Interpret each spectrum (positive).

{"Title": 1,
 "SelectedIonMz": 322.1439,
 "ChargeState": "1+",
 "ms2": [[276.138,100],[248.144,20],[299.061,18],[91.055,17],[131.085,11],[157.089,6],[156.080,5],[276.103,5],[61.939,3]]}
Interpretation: C20H20NO3+; most likely C20H19NO3 as [M+H]+. No structure assigned. RT = 4.7 min

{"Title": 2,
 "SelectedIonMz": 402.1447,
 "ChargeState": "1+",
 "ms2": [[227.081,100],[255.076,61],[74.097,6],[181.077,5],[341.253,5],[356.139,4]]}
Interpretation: [M+H]+ of C23H19N3O4, probably CC(=O)c1nc(C(=O)NC(Cc2ccccc2)C(=O)O)cc2c1[nH]c1ccccc12. Likely class: Carboxylic acids and derivatives. RT = 5.1 min.
Peak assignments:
  m/z 181.077 C12H9N2+
  m/z 227.081 C13H11N2O2+
  m/z 255.076 C14H11N2O3+
Chance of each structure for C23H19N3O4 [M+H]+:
  CC(=O)c1nc(C(=O)NC(Cc2ccccc2)C(=O)O)cc2c1[nH]c1ccccc12 (0.77)
  none of these (0.23)

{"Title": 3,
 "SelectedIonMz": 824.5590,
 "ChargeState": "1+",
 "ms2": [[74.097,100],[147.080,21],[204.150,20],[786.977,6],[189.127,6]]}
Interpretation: Small ions: 147.080 C10H11O+, 74.097 C4H12N+. RT = 7.2 min

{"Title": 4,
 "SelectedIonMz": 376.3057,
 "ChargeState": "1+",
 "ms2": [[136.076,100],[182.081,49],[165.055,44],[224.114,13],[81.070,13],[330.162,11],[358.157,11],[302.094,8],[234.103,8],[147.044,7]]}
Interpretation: Small ions: 136.076 C8H10NO+, 81.070 C6H9+. Commonly read as 136.076 (tyrosine immonium), though other structures fit. RT = 4.1 min

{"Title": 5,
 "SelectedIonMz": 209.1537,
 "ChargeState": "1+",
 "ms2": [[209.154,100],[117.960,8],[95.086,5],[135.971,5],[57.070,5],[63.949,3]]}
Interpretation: C13H21O2+; most likely C13H20O2 as [M+H]+. No structure assigned. RT = 5.6 min

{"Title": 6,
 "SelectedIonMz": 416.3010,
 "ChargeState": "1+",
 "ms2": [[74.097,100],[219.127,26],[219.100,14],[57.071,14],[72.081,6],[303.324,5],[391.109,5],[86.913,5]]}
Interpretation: Best ion formula, uncertain: C22H42NO6+. RT = 3.7 min.
Peak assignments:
  m/z 57.071 C4H9+
  m/z 72.081 C4H10N+
  m/z 74.097 C4H12N+

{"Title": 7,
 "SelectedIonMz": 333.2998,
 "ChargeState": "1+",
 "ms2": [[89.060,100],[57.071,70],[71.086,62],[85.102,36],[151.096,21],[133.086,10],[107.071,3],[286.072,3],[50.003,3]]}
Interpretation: Tentatively 2-[2-(2-tridecoxyethoxy)ethoxy]ethanol, CCCCCCCCCCCCCOCCOCCOCCO or a related isomer (C19H40O4, [M+H]+). Likely class: Organooxygen compounds. RT = 6.0 min.
Peak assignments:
  m/z 57.071 C4H9+
  m/z 71.086 C5H11+
  m/z 85.102 C6H13+
  m/z 151.096 C6H15O4+
Chance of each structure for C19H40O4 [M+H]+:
  2-[2-(2-tridecoxyethoxy)ethoxy]ethanol, CCCCCCCCCCCCCOCCOCCOCCO (0.65)
  2-[2-[2-(11-methyldodecoxy)ethoxy]ethoxy]ethanol, CC(C)CCCCCCCCCCOCCOCCOCCO (0.04)
  none of these (0.31)

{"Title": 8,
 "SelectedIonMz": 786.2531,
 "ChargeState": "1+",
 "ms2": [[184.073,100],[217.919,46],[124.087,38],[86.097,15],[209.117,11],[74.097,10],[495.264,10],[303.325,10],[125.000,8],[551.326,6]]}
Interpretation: Small ions: 124.087 C6H10N3+, 86.097 C5H12N+, 74.097 C4H12N+. RT = 6.5 min

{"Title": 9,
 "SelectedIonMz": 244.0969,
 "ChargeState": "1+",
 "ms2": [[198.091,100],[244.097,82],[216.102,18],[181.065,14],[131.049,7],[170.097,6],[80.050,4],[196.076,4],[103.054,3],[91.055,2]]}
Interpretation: C14H14NO3+; most likely C14H13NO3 as [M+H]+. No structure assigned. RT = 3.3 min.
Peak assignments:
  m/z 80.050 C5H6N+
  m/z 131.049 C9H7O+
  m/z 170.097 C12H12N+
  m/z 181.065 C13H9O+
  m/z 198.091 C13H12NO+
  m/z 216.102 C13H14NO2+
  m/z 244.097 C14H14NO3+ (precursor)

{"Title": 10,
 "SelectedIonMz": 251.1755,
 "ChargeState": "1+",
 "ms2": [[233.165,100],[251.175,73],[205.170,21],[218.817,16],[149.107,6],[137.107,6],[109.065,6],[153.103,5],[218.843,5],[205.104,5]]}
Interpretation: C14H23N2O2+; most likely C14H22N2O2 as [M+H]+. No structure assigned. RT = 3.7 min.
Peak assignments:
  m/z 109.065 C7H9O+
  m/z 149.107 C9H13N2+
  m/z 153.103 C8H13N2O+
  m/z 205.170 C13H21N2+
  m/z 233.165 C14H21N2O+
  m/z 251.175 C14H23N2O2+ (precursor)

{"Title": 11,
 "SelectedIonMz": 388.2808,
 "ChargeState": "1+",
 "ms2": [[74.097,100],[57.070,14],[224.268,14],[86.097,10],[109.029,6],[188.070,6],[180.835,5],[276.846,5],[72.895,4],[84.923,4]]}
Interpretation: Tentative formulas, best first: C19H38N3O5+ 0.53. If right, neutral C19H37N3O5, [M+H]+. If C19H38N3O5+: fragment formulas: 109.029 C6H5O2+, 86.097 C5H12N+, 74.097 C4H12N+, 57.070 C4H9+. RT = 3.7 min

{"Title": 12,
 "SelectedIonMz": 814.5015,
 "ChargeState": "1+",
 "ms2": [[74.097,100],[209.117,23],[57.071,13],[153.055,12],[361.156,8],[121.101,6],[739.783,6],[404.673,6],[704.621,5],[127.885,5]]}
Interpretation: Small ions: 153.055 C8H9O3+, 74.097 C4H12N+. RT = 6.4 min

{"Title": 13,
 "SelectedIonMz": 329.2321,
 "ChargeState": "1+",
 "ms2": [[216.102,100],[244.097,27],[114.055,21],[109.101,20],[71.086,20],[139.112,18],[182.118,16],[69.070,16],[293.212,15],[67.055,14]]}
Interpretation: Losses from the precursor: 2 H2O to 293.212. Small ions: 139.112 C9H15O+, 114.055 C5H8NO2+, 109.101 C8H13+, 71.086 C5H11+, 69.070 C5H9+, 67.055 C5H7+. RT = 4.4 min

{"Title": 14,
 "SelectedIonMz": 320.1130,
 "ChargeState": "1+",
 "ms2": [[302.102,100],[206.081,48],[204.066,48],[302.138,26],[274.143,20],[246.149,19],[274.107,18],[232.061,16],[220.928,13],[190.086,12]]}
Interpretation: C16H18NO6+; most likely C16H17NO6 as [M+H]+. No structure assigned. RT = 3.4 min

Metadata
Organisms in the study include: Botrytis cinerea, Bacillus subtilis
Instrument: Q Exactive HF
Method: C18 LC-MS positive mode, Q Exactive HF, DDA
Data set: Botrytis-Bacillus - Interaction
Accession: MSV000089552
